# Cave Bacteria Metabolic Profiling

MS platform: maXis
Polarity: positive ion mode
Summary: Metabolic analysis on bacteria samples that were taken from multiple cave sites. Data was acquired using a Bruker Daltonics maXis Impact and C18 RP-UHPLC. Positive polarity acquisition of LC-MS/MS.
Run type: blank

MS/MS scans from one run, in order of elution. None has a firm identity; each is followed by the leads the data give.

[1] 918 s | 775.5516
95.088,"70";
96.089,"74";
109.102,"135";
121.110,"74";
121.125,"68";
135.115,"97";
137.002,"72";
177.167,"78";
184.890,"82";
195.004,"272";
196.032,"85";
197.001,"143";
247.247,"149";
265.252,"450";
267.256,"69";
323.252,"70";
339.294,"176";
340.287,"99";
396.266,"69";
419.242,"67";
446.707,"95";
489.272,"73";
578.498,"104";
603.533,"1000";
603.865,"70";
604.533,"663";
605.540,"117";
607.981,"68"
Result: Ion formula probably C42H80O10P+.
Fragment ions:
  265.252 = C18H33O+
  197.001 = C8H6O4P+
  195.004 = C5H8O6P+
  109.102 = C8H13+

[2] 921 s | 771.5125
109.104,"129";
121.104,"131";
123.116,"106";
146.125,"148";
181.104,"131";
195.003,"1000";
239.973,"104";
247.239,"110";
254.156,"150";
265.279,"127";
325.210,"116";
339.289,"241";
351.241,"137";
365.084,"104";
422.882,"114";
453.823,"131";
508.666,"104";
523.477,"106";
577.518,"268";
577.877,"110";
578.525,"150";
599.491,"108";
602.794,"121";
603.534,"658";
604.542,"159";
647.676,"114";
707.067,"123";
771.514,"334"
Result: Ion formula probably C40H77NaO10P+.
Fragment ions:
  771.514 = C40H77NaO10P+ (precursor)
  523.477 = C33H63O4+
  195.003 = C3H9NaO6P+

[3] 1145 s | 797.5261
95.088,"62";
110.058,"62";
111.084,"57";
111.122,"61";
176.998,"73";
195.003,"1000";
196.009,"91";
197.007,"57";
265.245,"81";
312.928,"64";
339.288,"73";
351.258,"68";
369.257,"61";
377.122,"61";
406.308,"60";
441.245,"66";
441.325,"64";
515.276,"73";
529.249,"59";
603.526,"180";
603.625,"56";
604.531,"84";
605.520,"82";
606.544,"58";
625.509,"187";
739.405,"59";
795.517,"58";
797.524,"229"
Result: Likely formula C42H79O10P ([M+Na]+, ion C42H79NaO10P+). Estimated probability 0.74.
Fragment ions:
  529.249 = C24H43NaO9P+
  195.003 = C3H9NaO6P+

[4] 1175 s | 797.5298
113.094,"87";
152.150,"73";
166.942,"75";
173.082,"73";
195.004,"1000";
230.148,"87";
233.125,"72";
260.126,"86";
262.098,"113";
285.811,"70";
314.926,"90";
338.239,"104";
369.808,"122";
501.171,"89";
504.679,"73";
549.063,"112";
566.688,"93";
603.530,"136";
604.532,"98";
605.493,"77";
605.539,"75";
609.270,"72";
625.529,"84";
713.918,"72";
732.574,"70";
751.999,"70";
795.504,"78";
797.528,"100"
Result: Ion formula probably C42H79NaO10P+.
Fragment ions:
  797.528 = C42H79NaO10P+ (precursor)
  173.082 = C8H13O4+
  113.094 = C7H13O+
